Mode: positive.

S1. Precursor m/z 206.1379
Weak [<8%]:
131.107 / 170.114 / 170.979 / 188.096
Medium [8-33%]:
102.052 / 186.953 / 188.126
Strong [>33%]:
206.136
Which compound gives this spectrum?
Precursor loses H2O to 188.126, C2H5NO2 to 131.107. No formula scored well. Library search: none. Eluted at 121 s.

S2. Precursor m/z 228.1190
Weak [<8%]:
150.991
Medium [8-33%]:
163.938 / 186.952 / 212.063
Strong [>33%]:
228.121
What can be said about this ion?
Best ion formula, uncertain: C9H19NNaO4+. This ion alone may not settle the call. Eluted at 124 s.

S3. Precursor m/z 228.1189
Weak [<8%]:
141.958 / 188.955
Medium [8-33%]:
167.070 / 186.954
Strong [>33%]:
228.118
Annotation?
Best ion formula, uncertain: C9H19NNaO4+. This ion alone may not settle the call. Eluted at 102 s.

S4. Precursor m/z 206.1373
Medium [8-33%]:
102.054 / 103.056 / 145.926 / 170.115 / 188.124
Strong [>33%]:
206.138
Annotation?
Composition C9H20NO4+; not identified further. This scan alone may not settle the call. Eluted at 52 s.

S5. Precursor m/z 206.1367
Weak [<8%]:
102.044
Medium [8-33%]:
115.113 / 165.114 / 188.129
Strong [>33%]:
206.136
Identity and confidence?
Composition C9H20NO4+; not identified further. This scan alone may not settle the call. Estimated probability 0.94. Eluted at 120 s.
Peak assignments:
115.113 C7H15O+
188.129 C9H18NO3+
206.136 precursor

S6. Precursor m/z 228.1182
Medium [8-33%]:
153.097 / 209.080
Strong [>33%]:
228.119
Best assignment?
Composition C9H19NNaO4+; not identified further. This ion alone may not settle the call. Eluted at 87 s.

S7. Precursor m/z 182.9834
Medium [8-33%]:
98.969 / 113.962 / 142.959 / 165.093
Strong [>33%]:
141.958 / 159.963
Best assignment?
Reads as inorganic or metal-containing ion. Estimated probability 0.80. Eluted at 51 s.

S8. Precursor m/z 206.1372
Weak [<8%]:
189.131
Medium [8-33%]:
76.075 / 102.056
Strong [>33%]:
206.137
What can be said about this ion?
Tentatively Dexpanthenol, CC(C)(CO)C(O)C(=O)NCCCO (C9H19NO4, [M+H]+). This scan alone may not settle the call. Estimated probability 0.60. Eluted at 118 s.
Candidates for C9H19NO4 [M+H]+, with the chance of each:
Dexpanthenol, CC(C)(CO)C(O)C(=O)NCCCO 60%
other 40%
Peak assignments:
76.075 C3H10NO+
102.056 C4H8NO2+
206.137 precursor

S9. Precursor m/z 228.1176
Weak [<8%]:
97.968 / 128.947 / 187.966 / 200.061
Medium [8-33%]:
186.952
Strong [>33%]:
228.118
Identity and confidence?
Best ion formula, uncertain: C9H19NNaO4+. This ion alone may not settle the call. Eluted at 98 s.

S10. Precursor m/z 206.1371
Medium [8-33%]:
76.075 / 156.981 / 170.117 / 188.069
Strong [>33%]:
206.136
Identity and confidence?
Tentatively Dexpanthenol, CC(C)(CO)C(O)C(=O)NCCCO or a related isomer (C9H19NO4, [M+H]+). Estimated probability 0.64. Eluted at 84 s.
Candidates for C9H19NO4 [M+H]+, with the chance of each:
Dexpanthenol, CC(C)(CO)C(O)C(=O)NCCCO 32%
other 68%
Peak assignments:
76.075 C3H10NO+
170.117 C9H16NO2+
206.136 precursor

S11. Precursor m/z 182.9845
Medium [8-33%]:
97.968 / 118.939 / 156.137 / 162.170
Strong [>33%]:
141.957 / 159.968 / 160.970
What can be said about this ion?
Reads as inorganic or metal-containing ion. Estimated probability 0.80. Eluted at 85 s.

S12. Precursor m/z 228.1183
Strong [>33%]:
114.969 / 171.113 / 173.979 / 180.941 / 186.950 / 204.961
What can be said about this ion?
Best ion formula, uncertain: C9H19NNaO4+. This ion alone may not settle the call. Eluted at 101 s.

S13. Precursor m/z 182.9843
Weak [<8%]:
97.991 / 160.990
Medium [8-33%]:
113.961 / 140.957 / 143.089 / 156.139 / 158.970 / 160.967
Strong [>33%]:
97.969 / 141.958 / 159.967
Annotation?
Reads as inorganic or metal-containing ion. Estimated probability 0.80. Eluted at 82 s.

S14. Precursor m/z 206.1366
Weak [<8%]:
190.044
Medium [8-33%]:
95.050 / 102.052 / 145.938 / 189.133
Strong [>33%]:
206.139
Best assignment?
Best ion formula, uncertain: C9H20NO4+. This scan alone may not settle the call. Eluted at 117 s.

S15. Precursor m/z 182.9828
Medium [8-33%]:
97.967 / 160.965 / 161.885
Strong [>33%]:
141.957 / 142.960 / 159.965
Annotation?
Reads as inorganic or metal-containing ion. Estimated probability 0.80. Eluted at 86 s.

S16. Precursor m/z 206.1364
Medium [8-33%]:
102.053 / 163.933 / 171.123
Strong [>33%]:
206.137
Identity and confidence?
Composition C9H20NO4+; not identified further. This scan alone may not settle the call. Eluted at 51 s.

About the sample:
Acquired on: maXis
This injection: run type: blank
Study: skin swabs
Accession: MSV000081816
